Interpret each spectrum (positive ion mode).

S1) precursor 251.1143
strong (>30%): 137.046 [C5H5N4O+]
medium (5-30%): 251.115 [C11H15N4O3+ precursor] 69.070 [C5H9+] 97.065 [C6H9O+]
ID: C11H15N4O3+; most likely C11H14N4O3 as [M+H]+. No structure assigned. A better scan would help confirm this. Retention 0.7 min.

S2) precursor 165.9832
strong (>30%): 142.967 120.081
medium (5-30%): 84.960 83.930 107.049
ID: Likely inorganic or metal-containing ion. Retention 0.8 min.

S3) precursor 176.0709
strong (>30%): 176.071 [C10H10NO2+ precursor] 130.065 [C9H8N+ (loss of CH2O2)] 158.060 [C10H8NO+ (loss of H2O)] 128.951
medium (5-30%): 146.961 135.946 55.935 153.956
weak (<5%): 70.958 106.992 88.969 148.075 125.961 91.055 [C7H7+ (loss of C3H3NO2)] 131.002 149.013 151.070
ID: C10H10NO2+; most likely C10H9NO2 as [M+H]+. No structure assigned. Retention 1.1 min.
Structure candidates for C10H9NO2 [M+H]+, most likely first: 4,5-dihydro-1H-1-benzazepine-2,3-dione, O=C1CCc2ccccc2NC1=O 7%; Indole-3-acetic acid, O=C(O)Cc1c[nH]c2ccccc12 3%; other 90%

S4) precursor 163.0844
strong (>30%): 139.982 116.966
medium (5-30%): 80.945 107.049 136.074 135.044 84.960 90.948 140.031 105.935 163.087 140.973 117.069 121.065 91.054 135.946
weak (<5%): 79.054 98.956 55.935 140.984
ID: Likely inorganic or metal-containing ion. A better scan would help confirm this. Retention 1.1 min.

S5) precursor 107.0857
strong (>30%): 91.054 [C7H7+ (loss of CH4)] 79.055 [C6H7+ (loss of C2H4)] 107.086 [C8H11+ precursor] 71.930 89.940 105.070
medium (5-30%): 72.938 97.008 53.039 [C4H5+ (loss of C4H6)] 65.039 [C5H5+ (loss of C3H6)] 90.948 67.055 [C5H7+ (loss of C3H4)] 95.050
weak (<5%): 88.953
ID: Tentative composition C8H11+. Retention 0.9 min.

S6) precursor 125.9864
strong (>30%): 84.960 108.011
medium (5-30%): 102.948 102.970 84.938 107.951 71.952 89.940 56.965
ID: Likely inorganic or metal-containing ion. Retention 0.7 min.

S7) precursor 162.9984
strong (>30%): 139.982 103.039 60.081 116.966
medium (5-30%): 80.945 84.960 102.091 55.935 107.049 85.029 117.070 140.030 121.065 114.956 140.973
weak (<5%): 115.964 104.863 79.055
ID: Likely inorganic or metal-containing ion. Retention 0.8 min.

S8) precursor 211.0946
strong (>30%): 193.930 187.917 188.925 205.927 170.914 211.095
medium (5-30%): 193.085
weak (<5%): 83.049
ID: Likely inorganic or metal-containing ion. Retention 0.7 min.

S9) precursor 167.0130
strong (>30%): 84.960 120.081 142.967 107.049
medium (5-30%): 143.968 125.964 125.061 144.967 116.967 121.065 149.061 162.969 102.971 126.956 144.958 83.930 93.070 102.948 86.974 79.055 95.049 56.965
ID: Likely inorganic or metal-containing ion. A better scan would help confirm this. Retention 0.8 min.

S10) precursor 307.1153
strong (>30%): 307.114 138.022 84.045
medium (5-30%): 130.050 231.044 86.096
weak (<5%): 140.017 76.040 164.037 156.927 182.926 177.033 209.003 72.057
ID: Tentative composition C14H20NaO6+. Another ion of the same compound would help confirm this. Retention 0.9 min.

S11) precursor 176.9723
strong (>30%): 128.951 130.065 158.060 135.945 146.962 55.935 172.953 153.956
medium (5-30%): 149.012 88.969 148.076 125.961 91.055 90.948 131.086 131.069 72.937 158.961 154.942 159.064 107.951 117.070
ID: Reads as iron adduct ion (FeC4H6N2ONa+). Retention 1.0 min.

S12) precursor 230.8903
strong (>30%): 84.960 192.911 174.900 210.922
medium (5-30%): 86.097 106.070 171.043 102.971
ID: Likely inorganic or metal-containing ion. Retention 0.9 min.

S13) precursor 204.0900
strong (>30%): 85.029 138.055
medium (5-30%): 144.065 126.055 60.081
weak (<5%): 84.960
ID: Fragments with one fitting formula: 60.081 C3H10N+. Formula: undetermined. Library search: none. Retention 0.8 min.

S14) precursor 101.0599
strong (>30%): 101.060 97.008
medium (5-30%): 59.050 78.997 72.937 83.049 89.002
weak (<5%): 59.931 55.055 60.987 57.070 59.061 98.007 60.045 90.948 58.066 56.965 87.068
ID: The ion is C5H9O2+. A better scan would help confirm this. Retention 1.0 min.

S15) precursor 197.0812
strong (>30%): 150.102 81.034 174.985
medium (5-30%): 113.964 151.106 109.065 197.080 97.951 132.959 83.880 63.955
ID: Tentative composition C10H13O4+. Another ion of the same compound would help confirm this. Much of the strong signal is not assigned to this ion. Retention 0.8 min.

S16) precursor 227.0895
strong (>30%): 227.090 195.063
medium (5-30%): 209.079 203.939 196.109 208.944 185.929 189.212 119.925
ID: Neutral losses: H2O to 209.079, CH4O to 195.063. Formula: undetermined. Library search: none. Retention 0.8 min.

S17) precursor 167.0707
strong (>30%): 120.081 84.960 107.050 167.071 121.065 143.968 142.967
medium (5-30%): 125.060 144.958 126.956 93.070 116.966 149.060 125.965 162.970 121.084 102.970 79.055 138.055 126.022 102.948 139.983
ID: Neutral losses: C2H2O to 125.060, CH2O2 to 121.065, C2H4O2 to 107.050, C2H2O3 to 93.070. Fragments with one fitting formula: 138.055 C7H8NO2+, 125.060 C7H9O2+, 121.065 C8H9O+, 107.050 C7H7O+, 93.070 C7H9+, 79.055 C6H7+. Formula: undetermined. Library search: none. Retention 0.7 min.

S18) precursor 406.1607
strong (>30%): 104.107 [C5H14NO+] 347.087 [C12H21NaO8P+ (loss of C3H9N)]
medium (5-30%): 86.097 [C5H12N+] 145.052 292.693 146.983 [C2H5NaO4P+] 231.019 54.907
ID: A weak lead: LPC 7:1;O, C15H30NO8P, [M+Na]+. Retention 0.9 min.

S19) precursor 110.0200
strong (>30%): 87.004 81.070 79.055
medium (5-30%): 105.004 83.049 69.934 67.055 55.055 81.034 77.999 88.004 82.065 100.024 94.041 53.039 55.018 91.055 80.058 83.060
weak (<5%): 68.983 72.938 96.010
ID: Fragments with one fitting formula: 55.018 C3H3O+. Formula: undetermined. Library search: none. Retention 1.0 min.

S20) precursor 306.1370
strong (>30%): 138.022 [C3H8NO3S+] 306.137 [C13H24NO5S+ precursor]
medium (5-30%): 84.045 [C4H6NO+] 130.050 [C5H8NO3+] 120.012 [C3H6NO2S+]
weak (<5%): 231.043 164.038 [C5H10NO3S+]
ID: Tentative composition C13H24NO5S+. Retention 0.9 min.

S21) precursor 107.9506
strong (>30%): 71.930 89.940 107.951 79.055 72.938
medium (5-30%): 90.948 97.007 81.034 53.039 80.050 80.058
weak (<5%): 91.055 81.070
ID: Reads as iron adduct ion (FeH4O3+). Retention 0.8 min.

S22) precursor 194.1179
strong (>30%): 194.118 [C11H16NO2+ precursor] 135.044 [C8H7O2+ (loss of C3H9N)] 188.925
medium (5-30%): 170.914 58.066 [C3H8N+]
weak (<5%): 107.049 [C7H7O+ (loss of C4H9NO)]
ID: [M]+ of C11H16NO2; a weak lead is (4-carboxyphenyl)methyl-trimethylazanium, C[N+](C)(C)Cc1ccc(C(=O)O)cc1 or something close to it. Likely class: Benzene and substituted derivatives. Retention 0.7 min.
Structure candidates for C11H16NO2 [M]+, most likely first: (4-carboxyphenyl)methyl-trimethylazanium, C[N+](C)(C)Cc1ccc(C(=O)O)cc1 39%; (3-carboxyphenyl)methyl-trimethylazanium, C[N+](C)(C)Cc1cccc(C(=O)O)c1 3%; other 58%

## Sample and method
Source: Mus musculus
MS platform: Q Exactive
Preparation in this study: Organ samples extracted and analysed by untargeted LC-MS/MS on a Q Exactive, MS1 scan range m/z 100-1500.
Material: heart
Sex: female
Data set: ABX 3D Mouse Plates 22-28
Accession: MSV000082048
